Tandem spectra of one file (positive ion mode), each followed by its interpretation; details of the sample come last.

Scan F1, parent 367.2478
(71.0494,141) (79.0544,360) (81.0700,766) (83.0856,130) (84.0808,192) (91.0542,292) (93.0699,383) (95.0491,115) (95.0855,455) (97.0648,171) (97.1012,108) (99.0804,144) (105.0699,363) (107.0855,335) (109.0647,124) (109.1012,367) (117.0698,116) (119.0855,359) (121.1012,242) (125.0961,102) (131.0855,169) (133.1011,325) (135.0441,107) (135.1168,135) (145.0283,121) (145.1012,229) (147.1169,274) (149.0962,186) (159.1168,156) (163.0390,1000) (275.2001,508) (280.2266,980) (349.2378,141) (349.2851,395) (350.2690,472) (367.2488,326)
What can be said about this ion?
Neutral losses: H2O to 349.2378. Fragments with one fitting formula: 159.1168 C12H15+, 149.0962 C10H13O+, 147.1169 C11H15+, 145.1012 C11H13+, 135.1168 C10H15+, 133.1011 C10H13+, 131.0855 C10H11+, 125.0961 C8H13O+, 121.1012 C9H13+, 119.0855 C9H11+, 117.0698 C9H9+, 109.1012 C8H13+, 109.0647 C7H9O+, 107.0855 C8H11+, 105.0699 C8H9+, 99.0804 C6H11O+, 97.1012 C7H13+, 97.0648 C6H9O+, 95.0855 C7H11+, 95.0491 C6H7O+, 93.0699 C7H9+, 91.0542 C7H7+, 84.0808 C5H10N+, 83.0856 C6H11+, 81.0700 C6H9+, 79.0544 C6H7+, 71.0494 C4H7O+. RT = 537 s

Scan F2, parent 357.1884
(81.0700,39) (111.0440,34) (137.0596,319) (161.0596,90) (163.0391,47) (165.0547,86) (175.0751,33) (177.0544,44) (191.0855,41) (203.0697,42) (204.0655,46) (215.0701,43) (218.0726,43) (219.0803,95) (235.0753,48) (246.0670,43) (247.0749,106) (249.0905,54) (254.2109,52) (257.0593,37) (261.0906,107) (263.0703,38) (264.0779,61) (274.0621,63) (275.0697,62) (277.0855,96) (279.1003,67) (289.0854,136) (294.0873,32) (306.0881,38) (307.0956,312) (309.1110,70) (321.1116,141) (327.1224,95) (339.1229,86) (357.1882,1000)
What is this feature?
Fragments with one fitting formula: 111.0440 C6H7O2+, 81.0700 C6H9+. RT = 539 s

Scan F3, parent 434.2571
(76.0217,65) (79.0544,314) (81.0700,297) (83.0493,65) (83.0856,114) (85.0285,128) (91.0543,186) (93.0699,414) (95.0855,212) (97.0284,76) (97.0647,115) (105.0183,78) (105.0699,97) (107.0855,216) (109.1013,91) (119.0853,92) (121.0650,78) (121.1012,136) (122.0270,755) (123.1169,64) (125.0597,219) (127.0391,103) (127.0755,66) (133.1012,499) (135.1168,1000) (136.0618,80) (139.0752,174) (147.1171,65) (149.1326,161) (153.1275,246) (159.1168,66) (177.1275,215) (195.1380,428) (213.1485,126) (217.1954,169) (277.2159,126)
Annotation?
C21H40NO6S+; most likely C21H39NO6S as [M+H]+. No structure assigned. A better scan would help confirm this. RT = 554 s.
Peak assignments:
  m/z 277.2159 C18H29O2+ (loss of C3H11NO4S)
  m/z 217.1954 C16H25+
  m/z 213.1485 C12H21O3+
  m/z 195.1380 C12H19O2+
  m/z 177.1275 C12H17O+
  m/z 159.1168 C12H15+
  m/z 153.1275 C10H17O+
  m/z 149.1326 C11H17+
  m/z 147.1171 C11H15+
  m/z 139.0752 C8H11O2+
  m/z 135.1168 C10H15+
  m/z 133.1012 C10H13+
  m/z 127.0755 C7H11O2+
  m/z 127.0391 C6H7O3+
  m/z 125.0597 C7H9O2+
  m/z 123.1169 C9H15+
  m/z 122.0270 C3H8NO2S+
  m/z 121.1012 C9H13+
  m/z 121.0650 C8H9O+
  m/z 119.0853 C9H11+
  m/z 109.1013 C8H13+
  m/z 107.0855 C8H11+
  m/z 105.0699 C8H9+
  m/z 105.0183 C3H5O4+
  m/z 97.0647 C6H9O+
  m/z 97.0284 C5H5O2+
  m/z 95.0855 C7H11+
  m/z 93.0699 C7H9+
  m/z 91.0543 C7H7+
  m/z 85.0285 C4H5O2+
  m/z 83.0856 C6H11+
  m/z 83.0493 C5H7O+
  m/z 81.0700 C6H9+
  m/z 79.0544 C6H7+
  m/z 76.0217 C2H6NS+

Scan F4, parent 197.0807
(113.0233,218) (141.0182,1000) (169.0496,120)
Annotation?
C10H13O4+; most likely C10H12O4 as [M+H]+. No structure assigned. Likely class: Organooxygen compounds. RT = 557 s.
Peak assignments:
  m/z 169.0496 C8H9O4+ (loss of C2H4)
  m/z 141.0182 C6H5O4+ (loss of C4H8)
  m/z 113.0233 C5H5O3+ (loss of C5H8O)
Ranked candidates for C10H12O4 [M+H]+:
  CCOC1=CC(=O)C(OCC)=CC1=O: 39%
  2,6-diethoxycyclohexa-2,5-diene-1,4-dione, CCOC1=CC(=O)C=C(OCC)C1=O: 12%
  2,3-diethoxycyclohexa-2,5-diene-1,4-dione, CCOC1=C(OCC)C(=O)C=CC1=O: 7%
  4,5-diethoxycyclohexa-3,5-diene-1,2-dione, CCOC1=CC(=O)C(=O)C=C1OCC: 5%
  something else: 37%

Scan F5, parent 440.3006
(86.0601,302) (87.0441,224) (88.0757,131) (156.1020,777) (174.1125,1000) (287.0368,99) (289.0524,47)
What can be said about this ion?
Ion formula probably C24H42NO6+. RT = 558 s.
Peak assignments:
  m/z 174.1125 C8H16NO3+
  m/z 156.1020 C8H14NO2+
  m/z 88.0757 C4H10NO+
  m/z 87.0441 C4H7O2+
  m/z 86.0601 C4H8NO+

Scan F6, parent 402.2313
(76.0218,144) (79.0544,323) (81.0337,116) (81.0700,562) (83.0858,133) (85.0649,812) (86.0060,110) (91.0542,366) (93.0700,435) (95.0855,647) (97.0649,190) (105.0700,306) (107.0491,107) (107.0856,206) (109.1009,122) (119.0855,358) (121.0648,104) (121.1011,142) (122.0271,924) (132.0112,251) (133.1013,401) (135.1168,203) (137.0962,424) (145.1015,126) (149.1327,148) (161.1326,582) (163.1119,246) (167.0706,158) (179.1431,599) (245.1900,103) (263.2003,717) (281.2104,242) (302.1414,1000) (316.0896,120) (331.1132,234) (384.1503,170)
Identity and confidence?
Ion formula probably C20H36NO5S+. RT = 562 s.
Peak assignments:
  m/z 302.1414 C14H24NO4S+ (loss of C6H12O)
  m/z 281.2104 C17H29O3+ (loss of C3H7NO2S)
  m/z 263.2003 C17H27O2+ (loss of C3H9NO3S)
  m/z 245.1900 C17H25O+ (loss of C3H11NO4S)
  m/z 179.1431 C12H19O+
  m/z 167.0706 C9H11O3+
  m/z 163.1119 C11H15O+
  m/z 161.1326 C12H17+
  m/z 149.1327 C11H17+
  m/z 145.1015 C11H13+
  m/z 137.0962 C9H13O+
  m/z 135.1168 C10H15+
  m/z 133.1013 C10H13+
  m/z 132.0112 C4H6NO2S+
  m/z 122.0271 C3H8NO2S+
  m/z 121.1011 C9H13+
  m/z 121.0648 C8H9O+
  m/z 119.0855 C9H11+
  m/z 109.1009 C8H13+
  m/z 107.0856 C8H11+
  m/z 107.0491 C7H7O+
  m/z 105.0700 C8H9+
  m/z 97.0649 C6H9O+
  m/z 95.0855 C7H11+
  m/z 93.0700 C7H9+
  m/z 91.0542 C7H7+
  m/z 86.0060 C3H4NS+
  m/z 85.0649 C5H9O+
  m/z 83.0858 C6H11+
  m/z 81.0700 C6H9+
  m/z 81.0337 C5H5O+
  m/z 79.0544 C6H7+
  m/z 76.0218 C2H6NS+

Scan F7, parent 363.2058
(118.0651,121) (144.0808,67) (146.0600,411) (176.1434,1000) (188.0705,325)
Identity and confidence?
Ion formula probably C23H27N2O2+. RT = 580 s.
Peak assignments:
  m/z 188.0705 C11H10NO2+ (loss of C12H17N)
  m/z 176.1434 C12H18N+ (loss of C11H9NO2)
  m/z 146.0600 C9H8NO+
  m/z 144.0808 C10H10N+
  m/z 118.0651 C8H8N+

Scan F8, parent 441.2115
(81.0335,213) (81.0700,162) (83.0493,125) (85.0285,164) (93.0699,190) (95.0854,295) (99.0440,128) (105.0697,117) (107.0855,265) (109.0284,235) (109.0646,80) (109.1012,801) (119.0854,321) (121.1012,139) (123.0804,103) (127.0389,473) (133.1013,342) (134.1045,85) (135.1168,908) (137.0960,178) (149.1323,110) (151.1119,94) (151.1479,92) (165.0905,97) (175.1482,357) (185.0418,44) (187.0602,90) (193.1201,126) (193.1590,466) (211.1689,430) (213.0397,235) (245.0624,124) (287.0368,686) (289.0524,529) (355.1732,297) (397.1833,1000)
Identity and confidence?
Composition C22H33O9+; not identified further. A better scan would help confirm this. RT = 587 s.
Peak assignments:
  m/z 213.0397 C9H9O6+
  m/z 211.1689 C13H23O2+
  m/z 193.1590 C13H21O+
  m/z 187.0602 C8H11O5+
  m/z 175.1482 C13H19+
  m/z 165.0905 C10H13O2+
  m/z 151.1479 C11H19+
  m/z 151.1119 C10H15O+
  m/z 149.1323 C11H17+
  m/z 137.0960 C9H13O+
  m/z 135.1168 C10H15+
  m/z 133.1013 C10H13+
  m/z 127.0389 C6H7O3+
  m/z 123.0804 C8H11O+
  m/z 121.1012 C9H13+
  m/z 119.0854 C9H11+
  m/z 109.1012 C8H13+
  m/z 109.0646 C7H9O+
  m/z 109.0284 C6H5O2+
  m/z 107.0855 C8H11+
  m/z 105.0697 C8H9+
  m/z 99.0440 C5H7O2+
  m/z 95.0854 C7H11+
  m/z 93.0699 C7H9+
  m/z 85.0285 C4H5O2+
  m/z 83.0493 C5H7O+
  m/z 81.0700 C6H9+
  m/z 81.0335 C5H5O+

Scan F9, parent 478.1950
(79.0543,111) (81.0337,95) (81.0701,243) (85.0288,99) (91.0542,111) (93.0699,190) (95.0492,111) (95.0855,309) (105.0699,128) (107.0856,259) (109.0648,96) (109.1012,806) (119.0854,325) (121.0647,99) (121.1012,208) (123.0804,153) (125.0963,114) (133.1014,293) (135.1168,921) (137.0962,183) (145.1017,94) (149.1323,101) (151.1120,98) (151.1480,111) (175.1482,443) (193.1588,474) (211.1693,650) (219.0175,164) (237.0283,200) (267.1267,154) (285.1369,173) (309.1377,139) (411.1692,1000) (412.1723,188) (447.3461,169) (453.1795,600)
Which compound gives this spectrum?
Fragments with one fitting formula: 151.1480 C11H19+, 151.1120 C10H15O+, 149.1323 C11H17+, 145.1017 C11H13+, 137.0962 C9H13O+, 135.1168 C10H15+, 133.1014 C10H13+, 125.0963 C8H13O+, 123.0804 C8H11O+, 121.1012 C9H13+, 121.0647 C8H9O+, 119.0854 C9H11+, 109.1012 C8H13+, 109.0648 C7H9O+, 107.0856 C8H11+, 105.0699 C8H9+, 95.0855 C7H11+, 95.0492 C6H7O+, 93.0699 C7H9+, 91.0542 C7H7+, 85.0288 C4H5O2+, 81.0701 C6H9+, 81.0337 C5H5O+, 79.0543 C6H7+. RT = 588 s

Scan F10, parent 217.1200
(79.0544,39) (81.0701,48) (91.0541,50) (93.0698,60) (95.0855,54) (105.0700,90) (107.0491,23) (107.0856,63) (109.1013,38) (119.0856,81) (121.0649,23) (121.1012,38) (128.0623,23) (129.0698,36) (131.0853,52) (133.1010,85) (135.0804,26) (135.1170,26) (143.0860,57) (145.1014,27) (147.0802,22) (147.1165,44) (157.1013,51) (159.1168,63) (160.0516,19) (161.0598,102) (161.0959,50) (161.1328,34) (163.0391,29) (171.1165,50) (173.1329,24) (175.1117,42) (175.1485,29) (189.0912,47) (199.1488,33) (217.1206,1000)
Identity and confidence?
Ion formula probably C12H18NaO2+. Another ion of the same compound would help confirm this. RT = 609 s.
Peak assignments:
  m/z 217.1206 C12H18NaO2+ precursor
  m/z 175.1117 C12H15O+ (loss of H3NaO)
  m/z 161.0959 C11H13O+ (loss of CH5NaO)
  m/z 159.1168 C12H15+ (loss of H3NaO2)
  m/z 157.1013 C12H13+ (loss of H5NaO2)
  m/z 147.1165 C11H15+ (loss of CH3NaO2)
  m/z 147.0802 C10H11O+ (loss of C2H7NaO)
  m/z 145.1014 C11H13+ (loss of CH5NaO2)
  m/z 143.0860 C11H11+ (loss of CH7NaO2)
  m/z 135.1170 C10H15+ (loss of C2H3NaO2)
  m/z 135.0804 C9H11O+ (loss of C3H7NaO)
  m/z 133.1010 C10H13+ (loss of C2H5NaO2)
  m/z 131.0853 C10H11+ (loss of C2H7NaO2)
  m/z 129.0698 C10H9+ (loss of C2H9NaO2)
  m/z 121.1012 C9H13+ (loss of C3H5NaO2)
  m/z 121.0649 C8H9O+ (loss of C4H9NaO)
  m/z 119.0856 C9H11+ (loss of C3H7NaO2)
  m/z 109.1013 C8H13+ (loss of C4H5NaO2)
  m/z 107.0856 C8H11+ (loss of C4H7NaO2)
  m/z 107.0491 C7H7O+ (loss of C5H11NaO)
  m/z 105.0700 C8H9+ (loss of C4H9NaO2)
  m/z 95.0855 C7H11+ (loss of C5H7NaO2)
  m/z 93.0698 C7H9+ (loss of C5H9NaO2)
  m/z 91.0541 C7H7+ (loss of C5H11NaO2)
  m/z 81.0701 C6H9+ (loss of C6H9NaO2)
  m/z 79.0544 C6H7+ (loss of C6H11NaO2)

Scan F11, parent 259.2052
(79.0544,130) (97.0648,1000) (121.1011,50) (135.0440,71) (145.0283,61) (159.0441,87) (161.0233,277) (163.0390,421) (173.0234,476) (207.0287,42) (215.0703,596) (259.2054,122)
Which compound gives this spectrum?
Composition C18H27O+; not identified further. A better scan would help confirm this. Much of the strong signal is not assigned to this ion. RT = 612 s

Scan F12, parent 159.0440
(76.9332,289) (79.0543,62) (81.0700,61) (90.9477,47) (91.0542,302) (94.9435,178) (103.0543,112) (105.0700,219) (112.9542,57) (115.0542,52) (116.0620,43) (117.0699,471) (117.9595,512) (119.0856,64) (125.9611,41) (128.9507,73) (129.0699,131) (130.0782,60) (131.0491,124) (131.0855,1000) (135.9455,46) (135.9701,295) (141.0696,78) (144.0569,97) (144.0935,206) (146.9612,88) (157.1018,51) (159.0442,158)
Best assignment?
Composition C10H7O2+; not identified further. Another ion of the same compound would help confirm this. Much of the strong signal is not assigned to this ion. RT = 622 s

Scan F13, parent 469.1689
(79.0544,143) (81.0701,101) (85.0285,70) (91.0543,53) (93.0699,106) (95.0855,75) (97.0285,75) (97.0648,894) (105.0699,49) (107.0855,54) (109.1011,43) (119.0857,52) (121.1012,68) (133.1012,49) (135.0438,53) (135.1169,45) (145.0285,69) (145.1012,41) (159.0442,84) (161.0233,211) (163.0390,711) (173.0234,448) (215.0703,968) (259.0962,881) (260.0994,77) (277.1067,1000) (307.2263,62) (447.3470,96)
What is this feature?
Fragments with one fitting formula: 121.1012 C9H13+, 119.0857 C9H11+, 107.0855 C8H11+, 97.0648 C6H9O+, 97.0285 C5H5O2+, 95.0855 C7H11+, 93.0699 C7H9+, 91.0543 C7H7+, 85.0285 C4H5O2+, 81.0701 C6H9+, 79.0544 C6H7+. Ranked ion formulas (unconfirmed): C22H29O11+, score 0.37. RT = 623 s

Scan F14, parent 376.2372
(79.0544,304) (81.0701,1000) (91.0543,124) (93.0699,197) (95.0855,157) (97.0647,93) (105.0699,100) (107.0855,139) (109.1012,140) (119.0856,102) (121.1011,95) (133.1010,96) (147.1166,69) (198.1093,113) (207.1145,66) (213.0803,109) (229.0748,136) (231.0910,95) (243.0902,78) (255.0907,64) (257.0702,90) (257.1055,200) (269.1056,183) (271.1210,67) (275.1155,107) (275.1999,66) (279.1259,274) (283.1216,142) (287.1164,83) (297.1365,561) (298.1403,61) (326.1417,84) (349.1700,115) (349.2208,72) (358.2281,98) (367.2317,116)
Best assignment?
Fragments with one fitting formula: 147.1166 C11H15+, 133.1010 C10H13+, 121.1011 C9H13+, 119.0856 C9H11+, 109.1012 C8H13+, 107.0855 C8H11+, 105.0699 C8H9+, 97.0647 C6H9O+, 95.0855 C7H11+, 93.0699 C7H9+, 91.0543 C7H7+, 81.0701 C6H9+, 79.0544 C6H7+. RT = 655 s

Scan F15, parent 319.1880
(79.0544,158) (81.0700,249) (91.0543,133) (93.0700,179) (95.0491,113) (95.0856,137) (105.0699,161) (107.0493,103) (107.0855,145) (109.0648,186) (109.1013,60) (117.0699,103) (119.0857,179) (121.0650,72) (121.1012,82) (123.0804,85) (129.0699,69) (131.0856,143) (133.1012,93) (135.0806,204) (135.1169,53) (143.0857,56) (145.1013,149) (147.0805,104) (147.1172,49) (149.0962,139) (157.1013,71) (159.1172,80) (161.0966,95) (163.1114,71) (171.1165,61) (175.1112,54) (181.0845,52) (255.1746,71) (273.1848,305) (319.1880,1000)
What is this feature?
Ion formula probably C17H28NaO4+. Another ion of the same compound would help confirm this. RT = 686 s.
Peak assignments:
  m/z 319.1880 C17H28NaO4+ precursor
  m/z 175.1112 C12H15O+ (loss of C5H13NaO3)
  m/z 171.1165 C13H15+ (loss of C4H13NaO4)
  m/z 163.1114 C11H15O+ (loss of C6H13NaO3)
  m/z 161.0966 C11H13O+ (loss of C6H15NaO3)
  m/z 159.1172 C12H15+ (loss of C5H13NaO4)
  m/z 157.1013 C12H13+ (loss of C5H15NaO4)
  m/z 149.0962 C10H13O+ (loss of C7H15NaO3)
  m/z 147.1172 C11H15+ (loss of C6H13NaO4)
  m/z 147.0805 C10H11O+ (loss of C7H17NaO3)
  m/z 145.1013 C11H13+ (loss of C6H15NaO4)
  m/z 143.0857 C11H11+ (loss of C6H17NaO4)
  m/z 135.1169 C10H15+ (loss of C7H13NaO4)
  m/z 135.0806 C9H11O+ (loss of C8H17NaO3)
  m/z 133.1012 C10H13+ (loss of C7H15NaO4)
  m/z 131.0856 C10H11+ (loss of C7H17NaO4)
  m/z 129.0699 C10H9+ (loss of C7H19NaO4)
  m/z 123.0804 C8H11O+ (loss of C9H17NaO3)
  m/z 121.1012 C9H13+ (loss of C8H15NaO4)
  m/z 121.0650 C8H9O+ (loss of C9H19NaO3)
  m/z 119.0857 C9H11+
  m/z 117.0699 C9H9+
  m/z 109.1013 C8H13+
  m/z 109.0648 C7H9O+
  m/z 107.0855 C8H11+
  m/z 107.0493 C7H7O+
  m/z 105.0699 C8H9+
  m/z 95.0856 C7H11+
  m/z 95.0491 C6H7O+
  m/z 93.0700 C7H9+
  m/z 91.0543 C7H7+
  m/z 81.0700 C6H9+
  m/z 79.0544 C6H7+

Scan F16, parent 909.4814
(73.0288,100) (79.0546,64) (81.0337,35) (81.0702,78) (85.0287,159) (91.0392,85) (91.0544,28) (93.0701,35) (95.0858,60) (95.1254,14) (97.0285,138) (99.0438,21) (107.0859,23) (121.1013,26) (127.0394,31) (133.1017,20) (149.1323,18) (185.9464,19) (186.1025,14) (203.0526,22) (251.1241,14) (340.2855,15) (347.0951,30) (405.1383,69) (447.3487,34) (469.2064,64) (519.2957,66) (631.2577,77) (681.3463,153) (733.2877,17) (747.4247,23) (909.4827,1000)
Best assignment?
Ion formula probably C45H74NaO17+. RT = 723 s.
Peak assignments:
  m/z 909.4827 C45H74NaO17+ precursor
  m/z 519.2957 C29H43O8+
  m/z 447.3487 C28H47O4+
  m/z 347.0951 C12H20NaO10+
  m/z 203.0526 C6H12NaO6+
  m/z 149.1323 C11H17+
  m/z 133.1017 C10H13+
  m/z 127.0394 C6H7O3+
  m/z 121.1013 C9H13+
  m/z 107.0859 C8H11+
  m/z 99.0438 C5H7O2+
  m/z 97.0285 C5H5O2+
  m/z 95.0858 C7H11+
  m/z 93.0701 C7H9+
  m/z 91.0544 C7H7+
  m/z 91.0392 C3H7O3+
  m/z 85.0287 C4H5O2+
  m/z 81.0702 C6H9+
  m/z 81.0337 C5H5O+
  m/z 79.0546 C6H7+
  m/z 73.0288 C3H5O2+

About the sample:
Organism or sample type: Solanum lycopersicum
Acquired on: Q Exactive
Preparation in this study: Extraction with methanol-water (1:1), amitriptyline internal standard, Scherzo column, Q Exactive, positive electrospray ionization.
Sample metadata: extract: methanol-water (1:1); material: Leaves; method: Scherzo column, positive ESI, Q Exactive
Study: Tomato Endophyte Positive Mode
